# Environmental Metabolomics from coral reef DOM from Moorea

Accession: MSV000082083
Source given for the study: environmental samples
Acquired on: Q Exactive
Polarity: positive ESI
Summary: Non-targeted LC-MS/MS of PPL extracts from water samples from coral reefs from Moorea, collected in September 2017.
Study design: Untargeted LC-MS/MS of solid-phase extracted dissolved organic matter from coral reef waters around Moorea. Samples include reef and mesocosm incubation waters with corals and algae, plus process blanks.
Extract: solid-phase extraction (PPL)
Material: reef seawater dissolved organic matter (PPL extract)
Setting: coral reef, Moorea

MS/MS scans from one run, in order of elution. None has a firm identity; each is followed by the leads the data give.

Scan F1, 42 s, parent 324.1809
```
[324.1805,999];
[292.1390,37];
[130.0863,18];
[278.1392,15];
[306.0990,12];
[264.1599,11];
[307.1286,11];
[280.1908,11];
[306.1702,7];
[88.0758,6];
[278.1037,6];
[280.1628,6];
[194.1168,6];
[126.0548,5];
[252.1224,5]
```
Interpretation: By mass alone: 130.0863 C6H12NO2+, 126.0548 C6H8NO2+, 88.0758 C4H10NO+.

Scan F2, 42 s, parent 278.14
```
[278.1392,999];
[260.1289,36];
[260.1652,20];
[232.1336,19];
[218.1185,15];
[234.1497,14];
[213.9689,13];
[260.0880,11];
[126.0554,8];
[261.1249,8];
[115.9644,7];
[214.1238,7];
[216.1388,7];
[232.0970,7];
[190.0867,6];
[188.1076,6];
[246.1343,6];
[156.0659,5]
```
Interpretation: By mass alone: 156.0659 C7H10NO3+, 126.0554 C6H8NO2+.

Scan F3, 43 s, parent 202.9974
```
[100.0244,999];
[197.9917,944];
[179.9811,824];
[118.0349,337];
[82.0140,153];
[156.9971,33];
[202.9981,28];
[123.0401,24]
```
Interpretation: Likely magnesium adduct ion: MgC4H7N2O4S+. Confidence 0.50.
